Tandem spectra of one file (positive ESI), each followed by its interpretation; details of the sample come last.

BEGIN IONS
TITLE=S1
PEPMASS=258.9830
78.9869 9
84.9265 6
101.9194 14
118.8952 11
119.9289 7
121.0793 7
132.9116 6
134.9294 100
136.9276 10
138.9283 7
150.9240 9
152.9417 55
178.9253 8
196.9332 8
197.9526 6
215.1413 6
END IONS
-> Reads as inorganic or metal-containing ion. Estimated probability 0.80. tR 4.0 min.

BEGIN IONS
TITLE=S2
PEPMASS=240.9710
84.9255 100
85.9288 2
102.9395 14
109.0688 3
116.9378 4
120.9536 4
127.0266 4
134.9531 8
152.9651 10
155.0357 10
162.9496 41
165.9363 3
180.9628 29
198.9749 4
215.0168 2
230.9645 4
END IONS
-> Reads as inorganic or metal-containing ion. Estimated probability 0.80. tR 5.0 min.

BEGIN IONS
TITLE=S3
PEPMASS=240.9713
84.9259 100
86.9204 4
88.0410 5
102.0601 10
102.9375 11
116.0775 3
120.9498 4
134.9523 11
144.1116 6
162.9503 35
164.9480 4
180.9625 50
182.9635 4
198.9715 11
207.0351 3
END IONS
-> Reads as inorganic or metal-containing ion. Estimated probability 0.80. tR 5.9 min.

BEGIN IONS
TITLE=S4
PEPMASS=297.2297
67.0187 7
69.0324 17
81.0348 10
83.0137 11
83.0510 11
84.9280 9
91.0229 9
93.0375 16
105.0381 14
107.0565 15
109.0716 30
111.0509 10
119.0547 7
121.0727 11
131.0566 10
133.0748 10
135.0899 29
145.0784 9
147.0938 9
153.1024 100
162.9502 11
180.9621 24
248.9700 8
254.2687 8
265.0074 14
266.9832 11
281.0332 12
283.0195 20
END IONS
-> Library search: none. No formula scored well. tR 5.7 min.

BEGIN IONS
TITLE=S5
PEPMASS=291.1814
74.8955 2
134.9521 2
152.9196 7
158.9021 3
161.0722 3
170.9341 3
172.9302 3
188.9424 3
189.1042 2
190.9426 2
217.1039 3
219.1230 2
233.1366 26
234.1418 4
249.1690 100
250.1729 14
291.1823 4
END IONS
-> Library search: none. Tentative formulas, best first: C14H27O6+, score 0.21. Losses from the precursor: C2H2O to 249.1690. tR 4.8 min.

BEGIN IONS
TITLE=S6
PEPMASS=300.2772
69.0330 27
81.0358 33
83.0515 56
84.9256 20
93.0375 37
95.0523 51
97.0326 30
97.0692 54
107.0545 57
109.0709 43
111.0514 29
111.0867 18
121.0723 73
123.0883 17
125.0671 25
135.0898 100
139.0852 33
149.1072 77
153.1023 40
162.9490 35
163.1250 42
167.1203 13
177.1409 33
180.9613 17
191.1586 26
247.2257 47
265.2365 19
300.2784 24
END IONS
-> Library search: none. No formula scored well. Losses from the precursor: H2O + NH3 to 265.2365. tR 3.8 min.

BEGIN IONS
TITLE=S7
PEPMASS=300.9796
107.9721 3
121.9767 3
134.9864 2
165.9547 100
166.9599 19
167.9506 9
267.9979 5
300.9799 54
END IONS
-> Reads as inorganic or metal-containing ion. Estimated probability 0.80. tR 5.4 min.

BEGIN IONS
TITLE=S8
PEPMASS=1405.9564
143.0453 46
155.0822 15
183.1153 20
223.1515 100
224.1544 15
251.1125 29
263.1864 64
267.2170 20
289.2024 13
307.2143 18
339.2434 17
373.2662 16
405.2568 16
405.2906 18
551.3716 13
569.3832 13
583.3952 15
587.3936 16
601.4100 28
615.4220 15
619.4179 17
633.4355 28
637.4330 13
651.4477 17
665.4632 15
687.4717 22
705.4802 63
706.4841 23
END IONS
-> Best ion formula, uncertain: C78H133O21+. This scan alone may not settle the call. Much of the strong signal is not assigned to this ion. tR 6.1 min.

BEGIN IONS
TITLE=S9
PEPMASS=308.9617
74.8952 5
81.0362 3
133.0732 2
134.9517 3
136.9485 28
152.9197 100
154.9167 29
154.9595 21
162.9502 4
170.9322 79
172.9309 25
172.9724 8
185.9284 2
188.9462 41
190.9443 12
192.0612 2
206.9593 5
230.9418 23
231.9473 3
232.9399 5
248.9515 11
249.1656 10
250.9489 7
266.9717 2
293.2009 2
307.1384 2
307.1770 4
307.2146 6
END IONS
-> Reads as inorganic or metal-containing ion. Estimated probability 0.80. tR 4.1 min.

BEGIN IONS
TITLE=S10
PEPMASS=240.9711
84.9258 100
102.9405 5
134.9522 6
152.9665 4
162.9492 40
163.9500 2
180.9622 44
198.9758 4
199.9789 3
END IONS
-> Reads as inorganic or metal-containing ion. Estimated probability 0.80. tR 4.4 min.

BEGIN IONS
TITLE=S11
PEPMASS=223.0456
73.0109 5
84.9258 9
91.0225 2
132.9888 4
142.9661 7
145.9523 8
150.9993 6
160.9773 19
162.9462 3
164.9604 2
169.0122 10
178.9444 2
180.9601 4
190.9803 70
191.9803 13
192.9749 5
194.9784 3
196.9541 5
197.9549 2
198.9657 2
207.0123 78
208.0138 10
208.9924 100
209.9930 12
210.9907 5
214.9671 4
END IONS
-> Reads as inorganic or metal-containing ion. This scan alone may not settle the call. Estimated probability 0.75. tR 4.6 min.

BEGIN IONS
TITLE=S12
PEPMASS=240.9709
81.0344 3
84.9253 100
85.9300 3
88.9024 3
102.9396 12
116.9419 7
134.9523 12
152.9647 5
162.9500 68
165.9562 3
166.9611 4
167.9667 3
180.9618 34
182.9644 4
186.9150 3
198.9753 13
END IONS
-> Reads as inorganic or metal-containing ion. Estimated probability 0.80. tR 5.5 min.

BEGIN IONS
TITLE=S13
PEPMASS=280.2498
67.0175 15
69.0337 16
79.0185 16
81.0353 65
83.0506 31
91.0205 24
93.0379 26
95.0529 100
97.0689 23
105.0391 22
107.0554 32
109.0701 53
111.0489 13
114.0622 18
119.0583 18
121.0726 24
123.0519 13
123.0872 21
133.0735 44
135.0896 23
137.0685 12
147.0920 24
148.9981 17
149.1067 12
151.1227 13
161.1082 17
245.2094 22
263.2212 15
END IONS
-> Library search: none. No formula scored well. Losses from the precursor: NH3 to 263.2212, H2O + NH3 to 245.2094. tR 6.1 min.

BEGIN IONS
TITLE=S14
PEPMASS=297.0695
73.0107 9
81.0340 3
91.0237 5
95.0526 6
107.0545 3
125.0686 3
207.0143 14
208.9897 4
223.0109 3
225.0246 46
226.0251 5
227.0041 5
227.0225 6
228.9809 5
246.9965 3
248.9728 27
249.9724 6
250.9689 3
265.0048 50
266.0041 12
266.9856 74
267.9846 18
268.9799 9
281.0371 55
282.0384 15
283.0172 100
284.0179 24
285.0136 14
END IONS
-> Reads as metal adduct ion. Estimated probability 0.70. tR 5.6 min.

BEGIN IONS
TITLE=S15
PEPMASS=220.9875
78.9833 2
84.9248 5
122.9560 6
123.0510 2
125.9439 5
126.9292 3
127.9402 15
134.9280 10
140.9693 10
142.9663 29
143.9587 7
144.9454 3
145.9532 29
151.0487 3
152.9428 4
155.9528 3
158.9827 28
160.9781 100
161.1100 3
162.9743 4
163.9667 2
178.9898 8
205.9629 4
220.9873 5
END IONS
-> Reads as inorganic or metal-containing ion. Estimated probability 0.80. tR 4.0 min.

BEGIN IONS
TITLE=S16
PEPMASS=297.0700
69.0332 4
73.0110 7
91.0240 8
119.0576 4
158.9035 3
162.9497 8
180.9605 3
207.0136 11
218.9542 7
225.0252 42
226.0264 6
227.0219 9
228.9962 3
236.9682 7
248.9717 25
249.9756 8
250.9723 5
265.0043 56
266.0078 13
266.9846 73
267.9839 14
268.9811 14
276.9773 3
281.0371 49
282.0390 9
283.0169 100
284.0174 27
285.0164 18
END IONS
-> Reads as metal adduct ion. Estimated probability 0.70. tR 4.6 min.

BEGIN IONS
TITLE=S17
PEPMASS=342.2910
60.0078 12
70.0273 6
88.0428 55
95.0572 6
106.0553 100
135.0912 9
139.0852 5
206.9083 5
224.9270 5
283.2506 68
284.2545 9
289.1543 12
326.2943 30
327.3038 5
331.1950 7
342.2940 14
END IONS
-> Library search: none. No formula scored well. tR 5.9 min.

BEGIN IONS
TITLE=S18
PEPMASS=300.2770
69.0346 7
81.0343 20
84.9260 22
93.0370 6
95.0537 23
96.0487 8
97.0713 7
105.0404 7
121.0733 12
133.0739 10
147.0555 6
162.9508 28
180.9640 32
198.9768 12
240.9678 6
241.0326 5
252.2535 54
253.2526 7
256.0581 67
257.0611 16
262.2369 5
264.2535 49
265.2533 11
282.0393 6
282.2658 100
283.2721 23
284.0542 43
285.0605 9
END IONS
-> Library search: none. No formula scored well. Losses from the precursor: 2 H2O to 264.2535. tR 4.7 min.

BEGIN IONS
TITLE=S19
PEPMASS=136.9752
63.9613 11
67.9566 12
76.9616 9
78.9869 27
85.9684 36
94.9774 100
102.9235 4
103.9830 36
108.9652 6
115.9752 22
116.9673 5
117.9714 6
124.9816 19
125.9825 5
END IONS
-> Reads as inorganic or metal-containing ion. Estimated probability 0.80. tR 4.3 min.

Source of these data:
Organism or sample type: Rivulariaceae (cyanobacteria)
MS platform: maXis
Preparation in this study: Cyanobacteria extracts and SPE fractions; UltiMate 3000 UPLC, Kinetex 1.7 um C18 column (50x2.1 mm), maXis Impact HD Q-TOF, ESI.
Method: C18 reversed phase LC-MS/MS, maXis Q-TOF, ESI
Study: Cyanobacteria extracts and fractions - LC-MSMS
